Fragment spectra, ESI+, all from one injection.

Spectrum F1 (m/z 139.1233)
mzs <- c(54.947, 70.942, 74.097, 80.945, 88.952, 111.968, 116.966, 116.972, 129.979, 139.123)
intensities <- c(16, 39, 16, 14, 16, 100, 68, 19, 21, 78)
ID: Ion formula probably C8H15N2+. The call may need more than this one scan. Some main peaks are unassigned, so the spectrum may be mixed. Eluted at 0.1 min.

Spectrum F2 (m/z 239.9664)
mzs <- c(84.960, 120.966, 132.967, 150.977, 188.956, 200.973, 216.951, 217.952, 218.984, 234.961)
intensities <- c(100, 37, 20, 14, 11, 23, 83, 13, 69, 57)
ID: Reads as inorganic or metal-containing ion. Estimated probability 0.80. Eluted at 0.2 min.

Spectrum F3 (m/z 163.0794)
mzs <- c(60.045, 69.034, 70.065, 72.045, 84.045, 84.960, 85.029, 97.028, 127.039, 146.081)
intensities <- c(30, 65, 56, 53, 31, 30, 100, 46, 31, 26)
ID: Likely formula C6H13NO5 ([M+H-H2O]+, ion C6H12NO4+). What was isolated is the M+1 isotope of that ion. Estimated probability 0.84. Eluted at 0.2 min.

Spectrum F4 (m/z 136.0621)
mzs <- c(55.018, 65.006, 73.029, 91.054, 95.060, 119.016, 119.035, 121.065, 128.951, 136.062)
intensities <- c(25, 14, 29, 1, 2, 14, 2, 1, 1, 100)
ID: Ion formula probably C5H6N5+. Eluted at 0.3 min.

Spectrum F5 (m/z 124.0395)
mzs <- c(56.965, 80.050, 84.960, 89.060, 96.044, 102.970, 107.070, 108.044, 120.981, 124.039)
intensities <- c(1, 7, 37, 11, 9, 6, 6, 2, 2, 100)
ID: [M+H]+ of C6H5NO2, probably nicotinic acid, O=C(O)c1cccnc1. Eluted at 0.3 min.

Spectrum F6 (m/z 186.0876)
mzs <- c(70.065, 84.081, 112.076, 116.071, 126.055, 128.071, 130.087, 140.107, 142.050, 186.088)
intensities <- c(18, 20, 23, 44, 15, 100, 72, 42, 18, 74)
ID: Likely formula C7H11N3O3 ([M+H]+, ion C7H12N3O3+). A better scan would help confirm this. Estimated probability 0.76. Eluted at 0.3 min.
Assigned peaks: 70.065: C4H8N+; 84.081: C5H10N+; 112.076: C6H10NO+; 116.071: C5H10NO2+; 126.055: C6H8NO2+; 128.071: C6H10NO2+; 130.087: C6H12NO2+; 142.050: C6H8NO3+; 186.088: C7H12N3O3+ (precursor)

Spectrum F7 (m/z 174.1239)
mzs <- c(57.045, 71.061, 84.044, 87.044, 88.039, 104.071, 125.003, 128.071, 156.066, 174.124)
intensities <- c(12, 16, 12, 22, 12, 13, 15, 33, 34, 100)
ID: Likely formula C7H15N3O2 ([M+H]+, ion C7H16N3O2+). A better scan would help confirm this. Estimated probability 0.79. Eluted at 0.4 min.
Candidates for C7H15N3O2 [M+H]+, with the chance of each: NIO, CC(=N)NCCCC(N)C(=O)O 11%; CN=C(N)NC(C(=O)O)C(C)C (in silico) 7%; something else 82%
Assigned peaks: 57.045: C2H5N2+; 71.061: C3H7N2+; 84.044: C4H6NO+; 87.044: C4H7O2+; 88.039: C3H6NO2+; 104.071: C4H10NO2+; 128.071: C6H10NO2+; 174.124: C7H16N3O2+ (precursor)

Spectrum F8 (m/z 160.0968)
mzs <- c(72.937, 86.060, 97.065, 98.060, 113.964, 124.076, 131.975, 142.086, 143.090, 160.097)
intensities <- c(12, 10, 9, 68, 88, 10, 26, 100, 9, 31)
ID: Likely formula C7H13NO3 ([M+H]+, ion C7H14NO3+). Estimated probability 0.81. Eluted at 0.4 min.
Assigned peaks: 86.060: C4H8NO+; 97.065: C6H9O+; 98.060: C5H8NO+; 124.076: C7H10NO+; 142.086: C7H12NO2+; 160.097: C7H14NO3+ (precursor)

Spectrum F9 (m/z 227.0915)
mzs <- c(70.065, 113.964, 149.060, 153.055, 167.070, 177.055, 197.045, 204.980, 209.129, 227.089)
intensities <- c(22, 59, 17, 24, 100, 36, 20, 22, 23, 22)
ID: Neutral losses: C2H4O2 to 167.070. Small ions: 153.055 C8H9O3+, 70.065 C4H8N+. Possible markers: 70.065 (proline immonium). Formula: undetermined. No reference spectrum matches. Eluted at 0.5 min.

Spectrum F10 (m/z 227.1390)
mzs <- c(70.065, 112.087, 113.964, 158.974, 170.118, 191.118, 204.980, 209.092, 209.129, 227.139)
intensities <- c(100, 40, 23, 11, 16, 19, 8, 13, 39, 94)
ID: Likely formula C11H18N2O3 ([M+H]+, ion C11H19N2O3+). Likely class: Carboxylic acids and derivatives. Estimated probability 0.74. Eluted at 0.5 min.
Assigned peaks: 70.065: C4H8N+; 170.118: C9H16NO2+; 191.118: C11H15N2O+; 209.129: C11H17N2O2+; 227.139: C11H19N2O3+ (precursor)

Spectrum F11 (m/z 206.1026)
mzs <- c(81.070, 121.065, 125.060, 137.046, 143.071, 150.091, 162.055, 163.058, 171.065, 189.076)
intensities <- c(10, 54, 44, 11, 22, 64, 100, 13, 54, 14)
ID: Likely formula C8H12O5 ([M+NH4]+, ion C8H16NO5+). Eluted at 0.5 min.

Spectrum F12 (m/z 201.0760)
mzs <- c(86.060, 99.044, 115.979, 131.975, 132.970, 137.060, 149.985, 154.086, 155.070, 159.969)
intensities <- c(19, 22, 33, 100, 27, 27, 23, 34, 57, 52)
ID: Neutral losses: CH2O2 to 155.070, CH2O2 + H2O to 137.060. Small ions: 155.070 C8H11O3+, 137.060 C8H9O2+, 99.044 C5H7O2+. Formula: undetermined. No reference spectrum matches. Eluted at 0.6 min.

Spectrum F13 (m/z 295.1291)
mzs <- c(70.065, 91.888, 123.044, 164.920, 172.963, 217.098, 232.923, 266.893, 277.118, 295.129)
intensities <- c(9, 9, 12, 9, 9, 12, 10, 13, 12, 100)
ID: Ion formula probably C14H19N2O5+. Eluted at 0.7 min.

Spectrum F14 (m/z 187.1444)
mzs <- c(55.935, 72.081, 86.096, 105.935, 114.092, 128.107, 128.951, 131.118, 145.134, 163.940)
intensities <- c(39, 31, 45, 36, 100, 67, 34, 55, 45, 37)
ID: Likely formula C9H18N2O2 ([M+H]+, ion C9H19N2O2+). A better scan would help confirm this. Estimated probability 0.89. Eluted at 0.7 min.
Candidates for C9H18N2O2 [M+H]+, with the chance of each: N-(4-acetamidobutyl)propanamide, CCC(=O)NCCCCNC(C)=O (in silico) 19%; something else 81%
Assigned peaks: 72.081: C4H10N+; 86.096: C5H12N+; 114.092: C6H12NO+; 128.107: C7H14NO+; 131.118: C6H15N2O+; 145.134: C7H17N2O+

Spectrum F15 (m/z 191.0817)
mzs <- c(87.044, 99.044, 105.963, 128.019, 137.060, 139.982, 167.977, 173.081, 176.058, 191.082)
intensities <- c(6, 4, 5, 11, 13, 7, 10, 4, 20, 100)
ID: Likely formula C10H10N2O2 ([M+H]+, ion C10H11N2O2+). Estimated probability 0.72. Eluted at 0.7 min.
Assigned peaks: 87.044: C4H7O2+; 99.044: C5H7O2+; 137.060: C8H9O2+; 176.058: C9H8N2O2+•; 191.082: C10H11N2O2+ (precursor)

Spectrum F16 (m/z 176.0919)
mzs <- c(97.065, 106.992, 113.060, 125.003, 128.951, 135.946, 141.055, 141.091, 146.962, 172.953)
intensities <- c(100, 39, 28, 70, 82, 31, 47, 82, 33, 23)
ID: Composition C7H14NO4+; not identified further. Some main peaks are unassigned, so the spectrum may be mixed. Eluted at 0.8 min.

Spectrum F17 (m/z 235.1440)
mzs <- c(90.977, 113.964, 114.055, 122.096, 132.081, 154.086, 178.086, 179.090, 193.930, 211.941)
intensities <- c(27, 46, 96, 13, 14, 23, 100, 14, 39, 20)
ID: Ion formula probably C13H19N2O2+. This ion alone may not settle the call. Estimated probability 0.68. Eluted at 1.1 min.
Assigned peaks: 114.055: C5H8NO2+; 122.096: C8H12N+; 132.081: C9H10N+; 154.086: C8H12NO2+; 178.086: C10H12NO2+

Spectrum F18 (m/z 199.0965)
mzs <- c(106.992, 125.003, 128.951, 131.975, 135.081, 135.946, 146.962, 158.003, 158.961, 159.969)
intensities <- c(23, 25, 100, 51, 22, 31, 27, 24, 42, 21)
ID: Composition C10H15O4+; not identified further. A better scan would help confirm this. Some main peaks are unassigned, so the spectrum may be mixed. Eluted at 1.1 min.

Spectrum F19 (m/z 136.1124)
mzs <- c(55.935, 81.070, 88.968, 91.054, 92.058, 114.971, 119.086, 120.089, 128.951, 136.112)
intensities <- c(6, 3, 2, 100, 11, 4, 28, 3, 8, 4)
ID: Ion formula probably C9H14N+. This ion alone may not settle the call. Estimated probability 0.87. Eluted at 1.2 min.
Assigned peaks: 91.054: C7H7+; 119.086: C9H11+; 136.112: C9H14N+ (precursor)

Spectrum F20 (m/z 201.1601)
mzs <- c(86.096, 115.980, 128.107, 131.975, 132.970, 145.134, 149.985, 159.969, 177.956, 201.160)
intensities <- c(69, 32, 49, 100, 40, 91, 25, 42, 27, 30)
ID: Likely formula C10H20N2O2 ([M+H]+, ion C10H21N2O2+). Some main peaks are unassigned, so the spectrum may be mixed. Eluted at 1.4 min.

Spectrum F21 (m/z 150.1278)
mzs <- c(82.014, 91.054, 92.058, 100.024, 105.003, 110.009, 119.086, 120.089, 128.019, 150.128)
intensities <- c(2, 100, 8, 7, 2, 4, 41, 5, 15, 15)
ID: Composition C10H16N+; not identified further. Likely class: Benzene and substituted derivatives. A better scan would help confirm this. Estimated probability 0.98. Eluted at 1.7 min.
Assigned peaks: 91.054: C7H7+; 119.086: C9H11+; 150.128: C10H16N+ (precursor)

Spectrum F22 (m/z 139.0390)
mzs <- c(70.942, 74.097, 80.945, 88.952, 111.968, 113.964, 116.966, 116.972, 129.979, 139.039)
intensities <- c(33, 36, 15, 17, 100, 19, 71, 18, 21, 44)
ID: Ion formula probably C7H7O3+. The call may need more than this one scan. Some main peaks are unassigned, so the spectrum may be mixed. Eluted at 1.8 min.

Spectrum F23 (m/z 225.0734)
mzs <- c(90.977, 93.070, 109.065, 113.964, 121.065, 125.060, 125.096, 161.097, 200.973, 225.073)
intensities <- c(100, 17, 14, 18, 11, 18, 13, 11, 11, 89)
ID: Composition C9H14NaO5+; not identified further. This ion alone may not settle the call. Eluted at 2.0 min.

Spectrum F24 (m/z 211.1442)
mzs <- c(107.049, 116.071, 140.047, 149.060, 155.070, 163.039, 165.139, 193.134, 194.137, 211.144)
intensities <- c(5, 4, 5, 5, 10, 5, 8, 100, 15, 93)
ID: Likely formula C11H18N2O2 ([M+H]+, ion C11H19N2O2+). Estimated probability 0.74. Eluted at 2.0 min.
Candidates for C11H18N2O2 [M+H]+, with the chance of each: 8-(1H-imidazol-5-yl)octanoic acid, O=C(O)CCCCCCCc1cnc[nH]1 35%; something else 65%
Assigned peaks: 107.049: C7H7O+; 116.071: C5H10NO2+; 165.139: C10H17N2+; 193.134: C11H17N2O+; 211.144: C11H19N2O2+ (precursor)

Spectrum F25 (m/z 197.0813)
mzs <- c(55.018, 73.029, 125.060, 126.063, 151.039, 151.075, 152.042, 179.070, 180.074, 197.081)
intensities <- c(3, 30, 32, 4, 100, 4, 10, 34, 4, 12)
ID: Tentatively beta-Hydroxypropiovanillone, COc1cc(C(=O)CCO)ccc1O (C10H12O4, [M+H]+). Likely class: Organooxygen compounds. Estimated probability 0.57. Eluted at 2.2 min.
Candidates for C10H12O4 [M+H]+, with the chance of each: beta-Hydroxypropiovanillone, COc1cc(C(=O)CCO)ccc1O 57%; 3-hydroxy-1-(3-hydroxy-4-methoxyphenyl)propan-1-one, COc1ccc(C(=O)CCO)cc1O 3%; something else 40%
Assigned peaks: 73.029: C3H5O2+; 125.060: C7H9O2+; 151.039: C8H7O3+; 179.070: C10H11O3+; 197.081: C10H13O4+ (precursor)

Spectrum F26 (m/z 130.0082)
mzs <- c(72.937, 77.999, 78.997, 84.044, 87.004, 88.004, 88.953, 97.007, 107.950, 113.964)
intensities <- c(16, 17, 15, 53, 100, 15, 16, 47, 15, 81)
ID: Formula: undetermined. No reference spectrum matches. Eluted at 2.3 min.

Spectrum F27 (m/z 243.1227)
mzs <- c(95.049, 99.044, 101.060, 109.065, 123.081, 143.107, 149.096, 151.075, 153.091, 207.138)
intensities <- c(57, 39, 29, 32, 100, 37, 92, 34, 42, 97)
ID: Likely formula C12H18O5 ([M+H]+, ion C12H19O5+). Estimated probability 0.87. Eluted at 2.4 min.
Assigned peaks: 95.049: C6H7O+; 99.044: C5H7O2+; 101.060: C5H9O2+; 109.065: C7H9O+; 123.081: C8H11O+; 143.107: C8H15O2+; 149.096: C10H13O+; 151.075: C9H11O2+; 153.091: C9H13O2+

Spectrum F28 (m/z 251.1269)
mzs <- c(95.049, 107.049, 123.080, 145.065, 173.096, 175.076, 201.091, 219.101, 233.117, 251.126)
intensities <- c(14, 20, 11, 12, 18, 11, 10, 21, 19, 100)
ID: Neutral losses: H2O to 233.117, CH4O to 219.101. Small ions: 123.080 C8H11O+, 107.049 C7H7O+, 95.049 C6H7O+. Formula candidates: C9H20ClN4O2+ (80% of fragment height). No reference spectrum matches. Eluted at 2.5 min.

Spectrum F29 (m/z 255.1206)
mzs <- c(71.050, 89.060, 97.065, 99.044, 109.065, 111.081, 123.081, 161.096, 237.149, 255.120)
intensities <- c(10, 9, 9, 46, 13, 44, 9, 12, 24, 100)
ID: Small ions: 111.081 C7H11O+, 99.044 C5H7O2+, 97.065 C6H9O+, 89.060 C4H9O2+, 71.050 C4H7O+. Possible markers: 89.060 (polyethylene glycol unit). Formula: undetermined. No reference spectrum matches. Eluted at 2.5 min.

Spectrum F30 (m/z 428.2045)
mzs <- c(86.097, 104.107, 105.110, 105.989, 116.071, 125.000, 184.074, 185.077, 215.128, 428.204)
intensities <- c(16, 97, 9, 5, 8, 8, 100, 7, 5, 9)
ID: Likely the lipid LPC 9:1;O2 (C17H34NO9P, [M+H]+). Estimated probability 0.76. Eluted at 2.6 min.
Assigned peaks: 86.097: C5H12N+; 104.107: C5H14NO+; 116.071: C5H10NO2+; 125.000: C2H6O4P+; 184.074: C5H15NO4P+; 215.128: C11H19O4+; 428.204: C17H35NO9P+ (precursor)

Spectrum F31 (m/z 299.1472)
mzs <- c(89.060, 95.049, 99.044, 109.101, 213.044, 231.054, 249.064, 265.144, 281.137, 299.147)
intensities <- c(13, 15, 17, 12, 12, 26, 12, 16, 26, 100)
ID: Neutral losses: H2O to 281.137. Small ions: 109.101 C8H13+, 99.044 C5H7O2+, 95.049 C6H7O+, 89.060 C4H9O2+. Possible markers: 89.060 (polyethylene glycol unit). Formula: undetermined. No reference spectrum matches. Eluted at 2.6 min.

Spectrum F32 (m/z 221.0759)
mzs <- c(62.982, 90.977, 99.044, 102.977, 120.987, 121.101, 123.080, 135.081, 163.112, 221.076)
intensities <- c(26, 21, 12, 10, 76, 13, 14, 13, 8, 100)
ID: Small ions: 135.081 C9H11O+, 121.101 C9H13+. Formula: undetermined. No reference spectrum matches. Eluted at 2.6 min.

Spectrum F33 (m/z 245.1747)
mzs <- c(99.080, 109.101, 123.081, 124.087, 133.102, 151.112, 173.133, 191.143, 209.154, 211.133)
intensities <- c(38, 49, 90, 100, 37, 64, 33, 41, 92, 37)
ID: Likely formula C13H24O4 ([M+H]+, ion C13H25O4+). Estimated probability 0.92. Eluted at 2.7 min.
Assigned peaks: 99.080: C6H11O+; 109.101: C8H13+; 123.081: C8H11O+; 133.102: C10H13+; 151.112: C10H15O+; 173.133: C13H17+; 191.143: C13H19O+; 209.154: C13H21O2+; 211.133: C12H19O3+

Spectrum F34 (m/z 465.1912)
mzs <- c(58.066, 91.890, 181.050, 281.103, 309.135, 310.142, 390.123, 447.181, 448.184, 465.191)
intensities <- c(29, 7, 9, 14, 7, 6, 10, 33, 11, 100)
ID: Ion formula probably C20H29N6O5S+. Estimated probability 0.65. Eluted at 2.8 min.
Candidates for C20H28N6O5S [M+H]+, with the chance of each: CCOc1ccc(S(=O)(=O)NCCNC)cc1-c1nc2c(CCCO)nn(C)c2c(=O)[nH]1 35%; something else 65%
Assigned peaks: 58.066: C3H8N+; 390.123: C17H20N5O4S+; 447.181: C20H27N6O4S+; 465.191: C20H29N6O5S+ (precursor)

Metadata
Organism or sample type: Homo sapiens
Acquired on: Q Exactive
Material: stool
Method: positive mode, Q Exactive
Clinical group: schizophrenia
Title: Schizophrenia and aging study
Tags: Metabolomics, Stool, LC/MS
Repository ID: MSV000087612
